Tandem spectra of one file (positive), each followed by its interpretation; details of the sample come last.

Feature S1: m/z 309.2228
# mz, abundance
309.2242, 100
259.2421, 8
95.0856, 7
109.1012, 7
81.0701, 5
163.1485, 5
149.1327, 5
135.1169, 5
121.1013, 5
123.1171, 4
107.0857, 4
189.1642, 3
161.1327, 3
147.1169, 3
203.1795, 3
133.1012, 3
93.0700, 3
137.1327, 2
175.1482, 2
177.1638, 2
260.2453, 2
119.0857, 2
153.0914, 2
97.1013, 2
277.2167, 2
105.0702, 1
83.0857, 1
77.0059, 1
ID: Ion formula probably C19H33OS+. Retention time: 10.9 min.
Peaks:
- 77.0059 C2H5OS+
- 81.0701 C6H9+
- 83.0857 C6H11+
- 93.0700 C7H9+
- 95.0856 C7H11+
- 97.1013 C7H13+
- 105.0702 C8H9+
- 107.0857 C8H11+
- 109.1012 C8H13+
- 119.0857 C9H11+ loss of C10H22OS
- 121.1013 C9H13+ loss of C10H20OS
- 123.1171 C9H15+ loss of C10H18OS
- 133.1012 C10H13+ loss of C9H20OS
- 135.1169 C10H15+ loss of C9H18OS
- 137.1327 C10H17+ loss of C9H16OS
- 147.1169 C11H15+ loss of C8H18OS
- 149.1327 C11H17+ loss of C8H16OS
- 161.1327 C12H17+ loss of C7H16OS
- 163.1485 C12H19+ loss of C7H14OS
- 175.1482 C13H19+ loss of C6H14OS
- 177.1638 C13H21+ loss of C6H12OS
- 189.1642 C14H21+ loss of C5H12OS
- 203.1795 C15H23+ loss of C4H10OS
- 259.2421 C19H31+ loss of H2OS
- 309.2242 C19H33OS+ precursor

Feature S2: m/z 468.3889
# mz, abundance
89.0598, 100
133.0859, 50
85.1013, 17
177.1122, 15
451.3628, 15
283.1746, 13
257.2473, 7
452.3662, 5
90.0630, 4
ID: Ion C24H54NO7+, likely [M+NH4]+ of C24H50O7; structure open. Likely class: Organooxygen compounds. Retention time: 10.9 min.
Peaks:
- 85.1013 C6H13+
- 257.2473 C16H33O2+
- 283.1746 C12H27O7+ loss of C12H27N
- 451.3628 C24H51O7+ loss of NH3
Structure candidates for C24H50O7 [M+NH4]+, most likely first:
- Hexaethylene glycol monododecyl ether, CCCCCCCCCCCCOCCOCCOCCOCCOCCOCCO: 0.38
- CCCCCCCCCCC(C)OCCOCCOCCOCCOCCOCCO (in silico): 0.05
- none of these: 0.57

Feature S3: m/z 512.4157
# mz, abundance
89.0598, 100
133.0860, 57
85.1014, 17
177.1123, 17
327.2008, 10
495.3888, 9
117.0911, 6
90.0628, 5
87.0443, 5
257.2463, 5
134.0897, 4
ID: [M+NH4]+ of C26H54O8; probably Dodecylheptaglycol, CCCCCCCCCCCCOCCOCCOCCOCCOCCOCCOCCO or a near isomer. Likely class: Organooxygen compounds. Retention time: 10.9 min.
Peaks:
- 85.1014 C6H13+
- 87.0443 C4H7O2+
- 89.0598 C4H9O2+
- 117.0911 C6H13O2+
- 133.0860 C6H13O3+
- 177.1123 C8H17O4+
- 257.2463 C16H33O2+
- 327.2008 C14H31O8+ loss of C12H27N
- 495.3888 C26H55O8+ loss of NH3
Structure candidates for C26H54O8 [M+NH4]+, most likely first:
- Dodecylheptaglycol, CCCCCCCCCCCCOCCOCCOCCOCCOCCOCCOCCO: 0.70
- none of these: 0.30

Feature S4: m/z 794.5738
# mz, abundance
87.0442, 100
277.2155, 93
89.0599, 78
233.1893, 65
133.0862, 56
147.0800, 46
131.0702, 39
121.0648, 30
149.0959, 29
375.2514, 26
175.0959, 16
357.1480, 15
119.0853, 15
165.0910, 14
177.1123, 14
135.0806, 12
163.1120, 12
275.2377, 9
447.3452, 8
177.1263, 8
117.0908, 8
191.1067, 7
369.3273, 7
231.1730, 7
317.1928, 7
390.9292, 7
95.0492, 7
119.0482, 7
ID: Low-mass fragments fit 163.1120 C11H15O+, 133.0862 C6H13O3+, 119.0853 C9H11+, 89.0599 C4H9O2+, 87.0442 C4H7O2+. Commonly read as 133.0862 (polyethylene glycol unit), 89.0599 (polyethylene glycol unit), though other structures fit. No confident formula. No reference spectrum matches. Retention time: 10.7 min.

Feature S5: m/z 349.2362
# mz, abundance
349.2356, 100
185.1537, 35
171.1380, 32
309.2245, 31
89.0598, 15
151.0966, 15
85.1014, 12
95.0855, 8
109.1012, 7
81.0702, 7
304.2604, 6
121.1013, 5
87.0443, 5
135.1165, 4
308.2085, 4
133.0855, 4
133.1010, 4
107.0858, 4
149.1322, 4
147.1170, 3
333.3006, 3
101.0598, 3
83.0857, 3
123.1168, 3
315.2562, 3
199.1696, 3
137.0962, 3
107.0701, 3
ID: Ion formula probably C21H33O4+. Retention time: 10.8 min.
Peaks:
- 81.0702 C6H9+
- 83.0857 C6H11+
- 85.1014 C6H13+
- 87.0443 C4H7O2+
- 95.0855 C7H11+
- 101.0598 C5H9O2+
- 107.0701 C4H11O3+
- 107.0858 C8H11+
- 109.1012 C8H13+
- 121.1013 C9H13+
- 123.1168 C9H15+
- 133.1010 C10H13+
- 135.1165 C10H15+
- 137.0962 C9H13O+
- 147.1170 C11H15+
- 149.1322 C11H17+
- 151.0966 C6H15O4+ loss of C15H18
- 171.1380 C10H19O2+ loss of C11H14O2
- 185.1537 C11H21O2+ loss of C10H12O2
- 199.1696 C12H23O2+ loss of C9H10O2
- 349.2356 C21H33O4+ precursor

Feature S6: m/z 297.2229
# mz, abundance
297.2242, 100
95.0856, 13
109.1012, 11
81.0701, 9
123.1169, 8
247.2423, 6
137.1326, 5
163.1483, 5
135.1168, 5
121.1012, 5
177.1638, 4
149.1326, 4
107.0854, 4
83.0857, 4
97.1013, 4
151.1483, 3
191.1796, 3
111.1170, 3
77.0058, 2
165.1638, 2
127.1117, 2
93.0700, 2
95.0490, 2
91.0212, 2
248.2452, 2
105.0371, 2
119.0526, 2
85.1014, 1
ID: Low-mass fragments fit 165.1638 C12H21+, 163.1483 C12H19+, 151.1483 C11H19+, 149.1326 C11H17+, 137.1326 C10H17+, 135.1168 C10H15+, 123.1169 C9H15+, 121.1012 C9H13+, 111.1170 C8H15+, 109.1012 C8H13+, 107.0854 C8H11+, 97.1013 C7H13+, 95.0856 C7H11+, 93.0700 C7H9+, 85.1014 C6H13+, 83.0857 C6H11+, 81.0701 C6H9+. Tentative formulas, best first: C21H29O+, score 0.16. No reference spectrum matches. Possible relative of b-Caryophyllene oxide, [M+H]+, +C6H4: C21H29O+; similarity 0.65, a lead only. Retention time: 10.7 min.

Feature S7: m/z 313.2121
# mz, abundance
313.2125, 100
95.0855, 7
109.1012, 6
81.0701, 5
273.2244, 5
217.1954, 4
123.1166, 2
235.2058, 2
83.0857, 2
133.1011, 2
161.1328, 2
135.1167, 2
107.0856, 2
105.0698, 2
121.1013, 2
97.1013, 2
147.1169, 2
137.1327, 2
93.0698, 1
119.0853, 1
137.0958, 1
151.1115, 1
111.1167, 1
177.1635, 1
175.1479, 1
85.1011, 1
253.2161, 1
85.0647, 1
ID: Ion formula probably C19H30NaO2+. Another ion of the same compound would help confirm this. Retention time: 10.8 min.
Peaks:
- 81.0701 C6H9+
- 83.0857 C6H11+
- 85.0647 C5H9O+
- 85.1011 C6H13+
- 93.0698 C7H9+
- 95.0855 C7H11+
- 97.1013 C7H13+
- 105.0698 C8H9+
- 107.0856 C8H11+
- 109.1012 C8H13+
- 111.1167 C8H15+
- 119.0853 C9H11+ loss of C10H19NaO2
- 121.1013 C9H13+ loss of C10H17NaO2
- 123.1166 C9H15+ loss of C10H15NaO2
- 133.1011 C10H13+ loss of C9H17NaO2
- 135.1167 C10H15+ loss of C9H15NaO2
- 137.0958 C9H13O+ loss of C10H17NaO
- 137.1327 C10H17+ loss of C9H13NaO2
- 147.1169 C11H15+ loss of C8H15NaO2
- 151.1115 C10H15O+ loss of C9H15NaO
- 161.1328 C12H17+ loss of C7H13NaO2
- 175.1479 C13H19+ loss of C6H11NaO2
- 177.1635 C13H21+ loss of C6H9NaO2
- 217.1954 C16H25+ loss of C3H5NaO2
- 235.2058 C16H27O+ loss of C3H3NaO
- 253.2161 C16H29O2+ loss of C3HNa
- 313.2125 C19H30NaO2+ precursor

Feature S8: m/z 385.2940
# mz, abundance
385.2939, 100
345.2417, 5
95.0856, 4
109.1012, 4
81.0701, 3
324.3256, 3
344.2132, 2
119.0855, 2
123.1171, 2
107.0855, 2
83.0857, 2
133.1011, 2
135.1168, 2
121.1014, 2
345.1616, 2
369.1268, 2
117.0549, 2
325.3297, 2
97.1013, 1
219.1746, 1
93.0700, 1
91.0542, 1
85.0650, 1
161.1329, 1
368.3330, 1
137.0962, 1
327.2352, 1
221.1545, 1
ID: Ion formula C20H42NaO5+; adduct and structure open. Likely class: Organooxygen compounds. Another ion of the same compound would help confirm this. Retention time: 10.7 min.
Peaks:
- 81.0701 C6H9+
- 83.0857 C6H11+
- 85.0650 C5H9O+
- 91.0542 C7H7+
- 93.0700 C7H9+
- 95.0856 C7H11+
- 97.1013 C7H13+
- 107.0855 C8H11+
- 109.1012 C8H13+
- 117.0549 C5H9O3+
- 119.0855 C9H11+
- 121.1014 C9H13+
- 123.1171 C9H15+
- 133.1011 C10H13+
- 135.1168 C10H15+
- 137.0962 C9H13O+
- 161.1329 C12H17+
- 385.2939 C20H42NaO5+ precursor

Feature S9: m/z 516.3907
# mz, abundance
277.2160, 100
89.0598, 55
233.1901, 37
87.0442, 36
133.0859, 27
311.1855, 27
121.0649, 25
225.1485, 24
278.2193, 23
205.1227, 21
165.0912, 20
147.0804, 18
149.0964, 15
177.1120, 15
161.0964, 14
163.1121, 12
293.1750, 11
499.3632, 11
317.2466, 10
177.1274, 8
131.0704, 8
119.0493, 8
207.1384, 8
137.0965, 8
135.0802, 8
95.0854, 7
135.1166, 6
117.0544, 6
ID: Ion C28H54NO7+, likely [M+NH4]+ of C28H50O7; structure open. Retention time: 10.7 min.
Peaks:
- 87.0442 C4H7O2+
- 95.0854 C7H11+
- 117.0544 C5H9O3+
- 119.0493 C8H7O+
- 121.0649 C8H9O+
- 131.0704 C6H11O3+
- 135.0802 C9H11O+
- 135.1166 C10H15+
- 137.0965 C9H13O+
- 147.0804 C10H11O+
- 149.0964 C10H13O+
- 161.0964 C11H13O+
- 163.1121 C11H15O+
- 165.0912 C10H13O2+
- 177.1274 C12H17O+
- 205.1227 C13H17O2+
- 207.1384 C13H19O2+
- 225.1485 C13H21O3+
- 233.1901 C16H25O+
- 277.2160 C18H29O2+
- 499.3632 C28H51O7+ loss of NH3
Structure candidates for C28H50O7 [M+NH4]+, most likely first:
- CCOCCOCCOCCOCCOCCOCCOc1ccc(C(C)(C)CC(C)(C)C)cc1 (in silico): 0.07
- CCCCCCCCCCc1ccc(OCCOCCOCCOCCOCCOCCO)cc1: 0.04
- none of these: 0.89

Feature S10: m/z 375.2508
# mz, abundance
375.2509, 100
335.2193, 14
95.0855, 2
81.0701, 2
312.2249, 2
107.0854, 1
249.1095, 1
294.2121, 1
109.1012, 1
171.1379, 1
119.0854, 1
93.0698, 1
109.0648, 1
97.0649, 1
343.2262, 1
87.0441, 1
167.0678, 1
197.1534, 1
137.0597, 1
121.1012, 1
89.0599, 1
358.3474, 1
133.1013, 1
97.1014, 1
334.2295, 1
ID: Ion formula probably C21H36NaO4+. A better scan would help confirm this. Retention time: 10.8 min.
Peaks:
- 81.0701 C6H9+
- 87.0441 C4H7O2+
- 93.0698 C7H9+
- 95.0855 C7H11+
- 97.0649 C6H9O+
- 97.1014 C7H13+
- 107.0854 C8H11+
- 109.0648 C7H9O+
- 109.1012 C8H13+
- 119.0854 C9H11+
- 121.1012 C9H13+
- 133.1013 C10H13+
- 137.0597 C8H9O2+
- 167.0678 C7H12NaO3+
- 171.1379 C10H19O2+
- 197.1534 C12H21O2+ loss of C9H15NaO2
- 249.1095 C12H18NaO4+ loss of C9H18
- 335.2193 C18H32NaO4+ loss of C3H4
- 343.2262 C20H32NaO3+ loss of CH4O
- 375.2509 C21H36NaO4+ precursor

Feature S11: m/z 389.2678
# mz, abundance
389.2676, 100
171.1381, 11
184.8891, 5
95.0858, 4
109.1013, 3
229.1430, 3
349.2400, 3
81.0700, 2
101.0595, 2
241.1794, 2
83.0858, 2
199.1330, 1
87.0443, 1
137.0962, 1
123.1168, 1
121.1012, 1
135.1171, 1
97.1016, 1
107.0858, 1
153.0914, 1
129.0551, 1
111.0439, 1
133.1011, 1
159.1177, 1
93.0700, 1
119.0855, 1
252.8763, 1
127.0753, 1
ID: Low-mass fragments fit 159.1177 C12H15+, 135.1171 C10H15+, 133.1011 C10H13+, 129.0551 C6H9O3+, 123.1168 C9H15+, 121.1012 C9H13+, 119.0855 C9H11+, 109.1013 C8H13+, 107.0858 C8H11+, 97.1016 C7H13+, 95.0858 C7H11+, 93.0700 C7H9+, 87.0443 C4H7O2+, 83.0858 C6H11+, 81.0700 C6H9+. No confident formula. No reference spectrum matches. Retention time: 10.8 min.

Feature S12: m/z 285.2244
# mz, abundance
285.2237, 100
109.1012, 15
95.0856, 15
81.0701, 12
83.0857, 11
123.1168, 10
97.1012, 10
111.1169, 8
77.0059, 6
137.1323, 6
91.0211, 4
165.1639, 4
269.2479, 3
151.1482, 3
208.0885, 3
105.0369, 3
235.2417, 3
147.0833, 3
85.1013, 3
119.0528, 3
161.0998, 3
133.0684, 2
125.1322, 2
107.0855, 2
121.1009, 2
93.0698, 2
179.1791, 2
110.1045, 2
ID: Ion C17H33OS+, likely [M+H]+ of C17H32OS; structure open. Retention time: 10.8 min.
Peaks:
- 77.0059 C2H5OS+
- 81.0701 C6H9+
- 83.0857 C6H11+
- 85.1013 C6H13+
- 91.0211 C3H7OS+ loss of C14H26
- 93.0698 C7H9+ loss of C10H24OS
- 95.0856 C7H11+ loss of C10H22OS
- 97.1012 C7H13+ loss of C10H20OS
- 105.0369 C4H9OS+ loss of C13H24
- 107.0855 C8H11+ loss of C9H22OS
- 109.1012 C8H13+ loss of C9H20OS
- 111.1169 C8H15+ loss of C9H18OS
- 119.0528 C5H11OS+ loss of C12H22
- 121.1009 C9H13+ loss of C8H20OS
- 123.1168 C9H15+ loss of C8H18OS
- 125.1322 C9H17+ loss of C8H16OS
- 133.0684 C6H13OS+ loss of C11H20
- 137.1323 C10H17+ loss of C7H16OS
- 147.0833 C7H15OS+ loss of C10H18
- 151.1482 C11H19+ loss of C6H14OS
- 161.0998 C8H17OS+ loss of C9H16
- 165.1639 C12H21+ loss of C5H12OS
- 179.1791 C13H23+ loss of C4H10OS
- 235.2417 C17H31+ loss of H2OS
- 285.2237 C17H33OS+ precursor

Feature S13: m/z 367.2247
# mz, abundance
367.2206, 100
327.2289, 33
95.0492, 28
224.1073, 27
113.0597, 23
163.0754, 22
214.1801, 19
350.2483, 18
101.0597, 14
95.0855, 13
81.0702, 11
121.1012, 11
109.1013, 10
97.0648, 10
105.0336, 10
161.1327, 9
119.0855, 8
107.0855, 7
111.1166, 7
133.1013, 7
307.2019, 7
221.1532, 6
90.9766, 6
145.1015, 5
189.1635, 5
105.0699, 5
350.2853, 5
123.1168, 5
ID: Low-mass fragments fit 161.1327 C12H17+, 145.1015 C11H13+, 133.1013 C10H13+, 123.1168 C9H15+, 121.1012 C9H13+, 119.0855 C9H11+, 111.1166 C8H15+, 109.1013 C8H13+, 107.0855 C8H11+, 105.0699 C8H9+, 95.0855 C7H11+, 81.0702 C6H9+. No confident formula. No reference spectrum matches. Retention time: 10.8 min.

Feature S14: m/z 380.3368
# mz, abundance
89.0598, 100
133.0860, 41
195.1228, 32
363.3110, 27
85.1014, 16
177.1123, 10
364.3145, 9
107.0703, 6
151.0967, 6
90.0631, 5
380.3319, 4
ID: [M+NH4]+ of C20H42O5; probably 3,6,9,12-Tetraoxatetracosan-1-ol, CCCCCCCCCCCCOCCOCCOCCOCCO or a near isomer. Likely class: Organooxygen compounds. Retention time: 10.9 min.
Peaks:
- 85.1014 C6H13+
- 107.0703 C4H11O3+
- 151.0967 C6H15O4+
- 195.1228 C8H19O5+ loss of C12H27N
- 363.3110 C20H43O5+ loss of NH3
Structure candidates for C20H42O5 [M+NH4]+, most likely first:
- 3,6,9,12-Tetraoxatetracosan-1-ol, CCCCCCCCCCCCOCCOCCOCCOCCO: 0.82
- 2-[2-[2-[2-(3-methylundecoxy)ethoxy]ethoxy]ethoxy]ethanol, CCCCCCCCC(C)CCOCCOCCOCCOCCO: 0.06
- none of these: 0.12

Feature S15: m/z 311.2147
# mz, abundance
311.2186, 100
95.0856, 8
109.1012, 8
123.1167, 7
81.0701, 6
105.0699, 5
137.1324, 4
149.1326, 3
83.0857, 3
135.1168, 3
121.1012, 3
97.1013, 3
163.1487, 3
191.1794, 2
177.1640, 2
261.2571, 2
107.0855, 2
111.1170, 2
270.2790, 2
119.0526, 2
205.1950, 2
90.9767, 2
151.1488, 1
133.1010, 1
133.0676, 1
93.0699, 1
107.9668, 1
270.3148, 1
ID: Low-mass fragments fit 163.1487 C12H19+, 151.1488 C11H19+, 149.1326 C11H17+, 137.1324 C10H17+, 135.1168 C10H15+, 133.1010 C10H13+, 123.1167 C9H15+, 121.1012 C9H13+, 111.1170 C8H15+, 109.1012 C8H13+, 107.0855 C8H11+, 105.0699 C8H9+, 97.1013 C7H13+, 95.0856 C7H11+, 93.0699 C7H9+, 83.0857 C6H11+, 81.0701 C6H9+. Tentative formulas, best first: C17H31N2OS+, score 0.14. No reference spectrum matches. Retention time: 10.8 min.

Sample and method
Source given for the study: environmental samples
Mass spectrometer: Q Exactive
Preparation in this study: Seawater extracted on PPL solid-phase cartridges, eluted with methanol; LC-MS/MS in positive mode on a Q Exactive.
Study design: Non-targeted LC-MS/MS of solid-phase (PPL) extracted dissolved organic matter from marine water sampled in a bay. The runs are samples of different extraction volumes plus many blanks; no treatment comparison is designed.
Material: seawater dissolved organic matter
Method: positive mode
Extract: PPL solid-phase extraction
Study: Marine DOM Hawaii K-Bay Survey
